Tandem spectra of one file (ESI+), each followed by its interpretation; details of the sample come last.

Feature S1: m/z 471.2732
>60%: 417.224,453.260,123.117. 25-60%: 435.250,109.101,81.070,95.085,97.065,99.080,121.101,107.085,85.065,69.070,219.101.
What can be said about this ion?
The ion is C28H39O6+. Elutes at 312 s.
Annotated peaks: 69.070 = C5H9+; 81.070 = C6H9+; 85.065 = C5H9O+; 95.085 = C7H11+; 97.065 = C6H9O+; 99.080 = C6H11O+; 107.085 = C8H11+; 109.101 = C8H13+; 123.117 = C9H15+; 219.101 = C13H15O3+

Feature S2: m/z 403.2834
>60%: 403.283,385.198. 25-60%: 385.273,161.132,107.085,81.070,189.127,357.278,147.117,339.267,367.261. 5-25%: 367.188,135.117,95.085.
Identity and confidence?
The ion is C25H39O4+. Elutes at 314 s.
Annotated peaks: 81.070 = C6H9+; 95.085 = C7H11+; 107.085 = C8H11+; 135.117 = C10H15+; 147.117 = C11H15+; 161.132 = C12H17+; 189.127 = C13H17O+; 339.267 = C24H35O+ (loss of CH2O2 + H2O); 357.278 = C24H37O2+ (loss of CH2O2); 367.261 = C25H35O2+ (loss of 2 H2O); 385.273 = C25H37O3+ (loss of H2O); 403.283 = C25H39O4+ (precursor)

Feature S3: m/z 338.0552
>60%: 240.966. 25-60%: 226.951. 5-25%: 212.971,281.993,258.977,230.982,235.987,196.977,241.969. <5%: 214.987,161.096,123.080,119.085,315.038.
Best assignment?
Reads as inorganic or metal-containing ion. Elutes at 315 s.

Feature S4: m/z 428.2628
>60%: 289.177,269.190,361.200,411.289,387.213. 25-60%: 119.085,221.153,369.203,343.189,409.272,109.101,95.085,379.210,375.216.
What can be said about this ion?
The ion is C22H38NO7+. This scan alone may not settle the call. Elutes at 316 s.
Annotated peaks: 95.085 = C7H11+; 109.101 = C8H13+; 119.085 = C9H11+; 221.153 = C14H21O2+; 269.190 = C19H25O+; 343.189 = C21H27O4+ (loss of CH11NO3); 361.200 = C21H29O5+ (loss of CH9NO2); 375.216 = C22H31O5+ (loss of 2 H2O + NH3); 379.210 = C21H31O6+ (loss of CH7NO)

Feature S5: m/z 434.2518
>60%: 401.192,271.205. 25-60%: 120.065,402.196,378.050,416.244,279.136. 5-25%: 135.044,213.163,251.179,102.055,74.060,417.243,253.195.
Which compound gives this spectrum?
C24H36NO6+; most likely C24H35NO6 as [M+H]+. No structure assigned. Elutes at 318 s.
Annotated peaks: 74.060 = C3H8NO+; 102.055 = C4H8NO2+; 120.065 = C4H10NO3+; 135.044 = C8H7O2+; 213.163 = C16H21+; 251.179 = C19H23+; 253.195 = C19H25+; 271.205 = C19H27O+

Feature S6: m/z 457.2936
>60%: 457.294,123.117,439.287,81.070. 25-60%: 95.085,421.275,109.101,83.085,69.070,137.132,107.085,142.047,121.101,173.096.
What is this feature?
Best ion formula, uncertain: C28H41O5+. Elutes at 318 s.
Annotated peaks: 69.070 = C5H9+; 81.070 = C6H9+; 83.085 = C6H11+; 95.085 = C7H11+; 107.085 = C8H11+; 109.101 = C8H13+; 123.117 = C9H15+; 137.132 = C10H17+; 173.096 = C12H13O+; 457.294 = C28H41O5+ (precursor)

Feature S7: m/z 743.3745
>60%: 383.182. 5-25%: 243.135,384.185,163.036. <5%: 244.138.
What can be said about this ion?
Best ion formula, uncertain: C42H56NaO10+. Class: Naphthopyrans. Elutes at 319 s.
Annotated peaks: 163.036 = C7H8NaO3+; 243.135 = C14H20NaO2+; 383.182 = C21H28NaO5+

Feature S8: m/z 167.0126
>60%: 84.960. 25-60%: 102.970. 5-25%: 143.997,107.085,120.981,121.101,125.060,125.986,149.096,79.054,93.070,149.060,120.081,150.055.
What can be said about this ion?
Likely calcium adduct ion: CaC5H7N2O2+. Elutes at 322 s.

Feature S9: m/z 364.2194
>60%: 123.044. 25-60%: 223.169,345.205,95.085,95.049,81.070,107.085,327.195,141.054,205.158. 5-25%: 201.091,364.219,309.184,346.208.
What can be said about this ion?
By mass alone: 141.054 C7H9O3+, 123.044 C7H7O2+, 107.085 C8H11+, 95.085 C7H11+, 95.049 C6H7O+, 81.070 C6H9+. Elutes at 322 s.

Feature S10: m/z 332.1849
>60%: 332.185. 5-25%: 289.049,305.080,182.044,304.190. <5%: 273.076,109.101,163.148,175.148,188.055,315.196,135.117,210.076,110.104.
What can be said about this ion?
The ion is C19H26NO4+. Elutes at 324 s.
Annotated peaks: 109.101 = C8H13+; 135.117 = C10H15+; 163.148 = C12H19+; 175.148 = C13H19+; 182.044 = C8H8NO4+; 210.076 = C10H12NO4+; 304.190 = C18H26NO3+ (loss of CO); 332.185 = C19H26NO4+ (precursor)

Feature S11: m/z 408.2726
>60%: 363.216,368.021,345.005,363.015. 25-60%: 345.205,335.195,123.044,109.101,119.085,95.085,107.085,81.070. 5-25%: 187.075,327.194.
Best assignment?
Best ion formula, uncertain: C23H38NO5+. Elutes at 324 s.
Annotated peaks: 81.070 = C6H9+; 95.085 = C7H11+; 107.085 = C8H11+; 109.101 = C8H13+; 119.085 = C9H11+; 123.044 = C7H7O2+; 187.075 = C12H11O2+; 327.194 = C21H27O3+ (loss of C2H11NO2); 345.205 = C21H29O4+ (loss of C2H9NO); 363.216 = C21H31O5+ (loss of C2H7N)

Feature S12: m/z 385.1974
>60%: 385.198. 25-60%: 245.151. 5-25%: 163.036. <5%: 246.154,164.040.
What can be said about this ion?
C21H30NaO5+; most likely C21H30O5 as [M+Na]+. No structure assigned. Elutes at 324 s.
Annotated peaks: 163.036 = C7H8NaO3+; 245.151 = C14H22NaO2+; 385.198 = C21H30NaO5+ (precursor)
Possible structures for C21H30O5 [M+Na]+ (probability): Talarolutin A, CC1CC(=O)C2=C(O1)OC1(C)CCC3C(C)(C)C(O)CC(=O)C3(C)C1C2: 6%; CC1CC(=O)C2=C(O1)OC1(C)CCC3(O)C(C)(C)CCC(=O)C3(C)C1C2: 4%; not listed: 90%

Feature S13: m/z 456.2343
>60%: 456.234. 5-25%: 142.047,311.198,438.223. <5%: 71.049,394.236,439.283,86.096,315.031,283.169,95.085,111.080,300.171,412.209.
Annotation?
C24H35NNaO6+; most likely C24H35NO6 as [M+Na]+. No structure assigned. This scan alone may not settle the call. Elutes at 325 s.
Annotated peaks: 71.049 = C4H7O+; 86.096 = C5H12N+; 95.085 = C7H11+; 111.080 = C7H11O+; 142.047 = C4H9NNaO3+; 283.169 = C19H23O2+; 300.171 = C19H24O3+•; 311.198 = C19H28NaO2+; 412.209 = C22H31NNaO5+ (loss of C2H4O); 438.223 = C24H33NNaO5+ (loss of H2O); 456.234 = C24H35NNaO6+ (precursor)

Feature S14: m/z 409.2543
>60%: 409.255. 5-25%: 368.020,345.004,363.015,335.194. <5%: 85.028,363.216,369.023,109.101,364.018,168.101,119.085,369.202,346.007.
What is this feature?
Best ion formula, uncertain: C21H38NaO6+. This scan alone may not settle the call. Elutes at 325 s.

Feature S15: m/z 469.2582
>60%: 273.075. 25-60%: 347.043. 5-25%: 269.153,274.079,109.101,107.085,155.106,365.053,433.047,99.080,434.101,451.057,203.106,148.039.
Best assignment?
Best ion formula, uncertain: C28H37O6+. This scan alone may not settle the call. Elutes at 325 s.
Annotated peaks: 99.080 = C6H11O+; 107.085 = C8H11+; 109.101 = C8H13+; 155.106 = C9H15O2+; 203.106 = C13H15O2+; 269.153 = C18H21O2+; 273.075 = C15H13O5+

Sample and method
Species: Alternaria
MS platform: Q Exactive
Preparation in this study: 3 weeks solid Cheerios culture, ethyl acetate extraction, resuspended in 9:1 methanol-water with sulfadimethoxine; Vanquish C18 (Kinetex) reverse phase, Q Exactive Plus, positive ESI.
Material: fungal culture extract
Time: 3 weeks
Method: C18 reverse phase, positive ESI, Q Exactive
Extract: ethyl acetate
Study: Chemical and Genetic Fungal Diversity
